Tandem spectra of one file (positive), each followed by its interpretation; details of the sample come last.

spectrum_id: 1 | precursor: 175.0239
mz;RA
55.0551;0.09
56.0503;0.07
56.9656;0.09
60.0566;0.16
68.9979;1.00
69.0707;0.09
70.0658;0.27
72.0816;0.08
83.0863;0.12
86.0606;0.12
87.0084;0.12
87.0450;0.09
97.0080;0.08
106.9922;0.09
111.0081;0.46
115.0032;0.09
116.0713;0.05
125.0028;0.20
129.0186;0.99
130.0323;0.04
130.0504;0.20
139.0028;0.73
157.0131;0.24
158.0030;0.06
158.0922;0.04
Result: Mass differences fit H2O to 157.0131, 2 H2O to 139.0028, CH2O2 to 129.0186, CH2O2 + H2O to 111.0081. By mass alone: 115.0032 C4H3O4+, 111.0081 C5H3O3+, 87.0450 C4H7O2+, 87.0084 C3H3O3+. Observed at 1.6 min.

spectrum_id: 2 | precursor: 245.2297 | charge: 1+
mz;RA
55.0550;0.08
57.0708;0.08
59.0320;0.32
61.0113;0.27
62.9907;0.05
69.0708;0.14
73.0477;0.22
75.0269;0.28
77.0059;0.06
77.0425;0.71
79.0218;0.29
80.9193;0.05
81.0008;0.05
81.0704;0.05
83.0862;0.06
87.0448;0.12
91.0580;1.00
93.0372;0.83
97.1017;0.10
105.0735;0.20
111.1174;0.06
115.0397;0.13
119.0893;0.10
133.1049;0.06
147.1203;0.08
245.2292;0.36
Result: By mass alone: 57.0708 C4H9+. Observed at 0.5 min.

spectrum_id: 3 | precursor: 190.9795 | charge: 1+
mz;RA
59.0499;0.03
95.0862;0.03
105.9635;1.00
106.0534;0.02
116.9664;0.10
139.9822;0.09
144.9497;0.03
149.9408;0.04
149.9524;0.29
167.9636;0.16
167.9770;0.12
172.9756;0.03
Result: Likely inorganic or metal-containing ion. (p = 0.80). Observed at 0.6 min.

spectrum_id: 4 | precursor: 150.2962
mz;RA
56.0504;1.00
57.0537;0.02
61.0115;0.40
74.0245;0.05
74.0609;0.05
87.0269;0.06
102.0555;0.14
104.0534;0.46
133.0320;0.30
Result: No confident match or formula. Observed at 1.2 min.

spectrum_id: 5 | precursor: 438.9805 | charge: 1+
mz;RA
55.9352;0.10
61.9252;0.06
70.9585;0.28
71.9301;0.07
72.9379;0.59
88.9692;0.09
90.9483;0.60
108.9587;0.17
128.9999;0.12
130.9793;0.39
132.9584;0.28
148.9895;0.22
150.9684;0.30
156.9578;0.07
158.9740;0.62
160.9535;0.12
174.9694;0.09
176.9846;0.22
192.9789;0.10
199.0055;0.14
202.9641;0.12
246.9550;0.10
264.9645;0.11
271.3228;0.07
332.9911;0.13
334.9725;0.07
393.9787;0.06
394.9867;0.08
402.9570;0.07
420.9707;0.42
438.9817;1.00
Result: Likely inorganic or metal-containing ion. (p = 0.80). Observed at 1.5 min.

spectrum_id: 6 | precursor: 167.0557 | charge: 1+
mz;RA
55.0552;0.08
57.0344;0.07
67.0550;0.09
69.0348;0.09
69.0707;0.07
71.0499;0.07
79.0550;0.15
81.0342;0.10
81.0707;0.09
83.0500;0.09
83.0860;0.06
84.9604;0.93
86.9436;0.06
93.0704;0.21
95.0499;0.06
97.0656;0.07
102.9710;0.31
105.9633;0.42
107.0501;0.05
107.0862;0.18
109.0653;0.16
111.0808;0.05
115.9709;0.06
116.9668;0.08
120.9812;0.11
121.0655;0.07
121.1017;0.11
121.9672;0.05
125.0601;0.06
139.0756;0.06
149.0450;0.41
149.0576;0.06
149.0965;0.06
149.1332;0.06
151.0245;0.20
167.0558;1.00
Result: Best ion formula, uncertain: C6H7N4O2+. The call may need more than this one scan. Some main peaks are unassigned, so the spectrum may be mixed. Observed at 0.4 min.

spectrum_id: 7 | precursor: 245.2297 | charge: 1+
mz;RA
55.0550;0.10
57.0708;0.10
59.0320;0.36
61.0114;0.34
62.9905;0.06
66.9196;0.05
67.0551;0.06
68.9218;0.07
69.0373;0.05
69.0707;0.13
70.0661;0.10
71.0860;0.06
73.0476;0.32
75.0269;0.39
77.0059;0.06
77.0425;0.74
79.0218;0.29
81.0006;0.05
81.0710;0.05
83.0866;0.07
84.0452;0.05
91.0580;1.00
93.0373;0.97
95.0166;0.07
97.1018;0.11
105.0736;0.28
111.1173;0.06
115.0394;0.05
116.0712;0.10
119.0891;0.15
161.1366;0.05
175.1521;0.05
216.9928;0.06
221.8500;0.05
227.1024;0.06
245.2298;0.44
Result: By mass alone: 71.0860 C5H11+, 57.0708 C4H9+. Observed at 1.5 min.

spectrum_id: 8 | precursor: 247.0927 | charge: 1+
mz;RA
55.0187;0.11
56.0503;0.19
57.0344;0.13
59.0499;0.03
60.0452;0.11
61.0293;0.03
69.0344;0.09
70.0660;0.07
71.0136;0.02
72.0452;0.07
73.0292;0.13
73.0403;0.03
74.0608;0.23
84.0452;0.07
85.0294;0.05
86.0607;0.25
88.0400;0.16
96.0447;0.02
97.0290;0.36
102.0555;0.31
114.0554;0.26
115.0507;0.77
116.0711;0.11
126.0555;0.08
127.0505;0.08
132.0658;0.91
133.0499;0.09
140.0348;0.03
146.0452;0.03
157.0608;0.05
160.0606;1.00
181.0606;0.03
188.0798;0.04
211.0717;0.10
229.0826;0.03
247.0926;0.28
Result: Tentatively 5,6-Dihydrouridine, O=C1CCN(C2OC(CO)C(O)C2O)C(=O)N1 (C9H14N2O6, [M+H]+). (p = 0.67). Observed at 1.2 min.
Fragment ions: 55.0187 C3H3O+ | 56.0503 C3H6N+ | 57.0344 C3H5O+ | 60.0452 C2H6NO+ | 69.0344 C4H5O+ | 70.0660 C4H8N+ | 72.0452 C3H6NO+ | 73.0292 C3H5O2+ | 74.0608 C3H8NO+ | 84.0452 C4H6NO+ | 85.0294 C4H5O2+ | 86.0607 C4H8NO+ | 88.0400 C3H6NO2+ | 97.0290 C5H5O2+ | 102.0555 C4H8NO2+ | 114.0554 C5H8NO2+ | 115.0507 C4H7N2O2+ | 116.0711 C5H10NO2+ | 126.0555 C6H8NO2+ | 127.0505 C5H7N2O2+ | 132.0658 C5H10NO3+ | 133.0499 C5H9O4+ | 157.0608 C6H9N2O3+ | 160.0606 C6H10NO4+ | 211.0717 C9H11N2O4+ | 247.0926 precursor
Ranked candidates: 5,6-Dihydrouridine, O=C1CCN(C2OC(CO)C(O)C2O)C(=O)N1 as [M+H]+ (0.67) | NC(=O)CC(NC1OC(CO)C(O)C1O)C(=O)O as [M+H-H2O]+ (0.03) | something else (0.30)

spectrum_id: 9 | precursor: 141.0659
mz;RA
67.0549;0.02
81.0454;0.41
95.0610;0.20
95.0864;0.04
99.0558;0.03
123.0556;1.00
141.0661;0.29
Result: Tentatively imidazole propionate, O=C(O)CCc1c[nH]cn1 (C6H8N2O2, [M+H]+). Likely class: Azoles. (p = 0.53). Observed at 1.0 min.
Fragment ions: 81.0454 C4H5N2+ | 95.0610 C5H7N2+ | 123.0556 C6H7N2O+ | 141.0661 precursor
Ranked candidates for C6H8N2O2 [M+H]+: imidazole propionate, O=C(O)CCc1c[nH]cn1 (0.53) | 2-(1,2-dihydropyrazin-2-yl)acetic acid, O=C(O)CC1C=NC=CN1 (0.05) | something else (0.42)

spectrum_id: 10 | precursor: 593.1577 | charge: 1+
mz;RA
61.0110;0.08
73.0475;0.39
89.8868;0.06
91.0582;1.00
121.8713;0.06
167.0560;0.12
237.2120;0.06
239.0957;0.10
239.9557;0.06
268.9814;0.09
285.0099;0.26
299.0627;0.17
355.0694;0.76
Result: Likely siloxane background ion. (p = 0.95). Observed at 1.2 min.

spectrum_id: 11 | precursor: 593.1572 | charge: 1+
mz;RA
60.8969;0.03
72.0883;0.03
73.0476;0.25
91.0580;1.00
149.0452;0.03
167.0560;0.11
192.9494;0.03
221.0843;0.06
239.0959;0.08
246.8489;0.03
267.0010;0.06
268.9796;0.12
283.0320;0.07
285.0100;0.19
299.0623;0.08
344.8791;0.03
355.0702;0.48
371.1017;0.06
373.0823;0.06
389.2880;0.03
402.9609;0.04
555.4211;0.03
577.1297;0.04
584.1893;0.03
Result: Likely siloxane background ion. (p = 0.95). Observed at 0.3 min.

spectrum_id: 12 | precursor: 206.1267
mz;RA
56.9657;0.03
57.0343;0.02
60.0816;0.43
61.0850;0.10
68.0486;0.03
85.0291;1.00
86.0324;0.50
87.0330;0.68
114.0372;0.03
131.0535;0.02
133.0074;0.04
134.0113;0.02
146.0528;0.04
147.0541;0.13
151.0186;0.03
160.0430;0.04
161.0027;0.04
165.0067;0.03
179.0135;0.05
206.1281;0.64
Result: Mass differences fit C3H9N to 147.0541. By mass alone: 60.0816 C3H10N+. Observed at 1.2 min.

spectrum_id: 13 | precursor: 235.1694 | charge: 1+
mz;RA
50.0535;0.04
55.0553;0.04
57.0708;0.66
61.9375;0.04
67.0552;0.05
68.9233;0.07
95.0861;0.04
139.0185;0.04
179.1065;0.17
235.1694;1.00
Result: Tentatively 3,5-Ditert-butyl-4-hydroxybenzaldehyde, CC(C)(C)c1cc(C=O)cc(C(C)(C)C)c1O or a related isomer (C15H22O2, [M+H]+). (p = 0.66). Observed at 0.4 min.
Fragment ions: 55.0553 C4H7+ | 57.0708 C4H9+ | 67.0552 C5H7+ | 95.0861 C7H11+ | 179.1065 C11H15O2+ | 235.1694 precursor
Ranked candidates for C15H22O2 [M+H]+: 3,5-Ditert-butyl-4-hydroxybenzaldehyde, CC(C)(C)c1cc(C=O)cc(C(C)(C)C)c1O (0.40) | 3,5-Di-tert-butylsalicylaldehyde, CC(C)(C)c1cc(C=O)c(O)c(C(C)(C)C)c1 (0.06) | something else (0.54)

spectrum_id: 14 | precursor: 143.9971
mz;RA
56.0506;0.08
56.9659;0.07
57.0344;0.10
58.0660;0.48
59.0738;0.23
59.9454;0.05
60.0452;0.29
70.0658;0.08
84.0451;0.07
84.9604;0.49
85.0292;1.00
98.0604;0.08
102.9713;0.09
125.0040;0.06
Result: Not annotated. Observed at 0.8 min.

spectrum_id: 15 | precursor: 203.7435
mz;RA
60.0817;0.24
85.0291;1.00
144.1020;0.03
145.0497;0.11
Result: Unknown. Observed at 1.2 min.

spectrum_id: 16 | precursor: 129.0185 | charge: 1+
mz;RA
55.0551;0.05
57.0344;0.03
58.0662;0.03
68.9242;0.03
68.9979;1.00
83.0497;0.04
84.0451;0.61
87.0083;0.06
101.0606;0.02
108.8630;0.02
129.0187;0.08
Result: Best ion formula, uncertain: C5H5O4+. May be an in-source fragment. (p = 0.67). Observed at 1.5 min.
Fragment ions: 68.9979 C3HO2+ | 87.0083 C3H3O3+ | 129.0187 precursor

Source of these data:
Sample origin: Mus musculus domesticus
MS platform: Q Exactive
Study design: Mouse serum was profiled by metabolomics to see effects of prebiotic feeding for 3 weeks or a 3-day antibiotic treatment.
Material: serum
Title: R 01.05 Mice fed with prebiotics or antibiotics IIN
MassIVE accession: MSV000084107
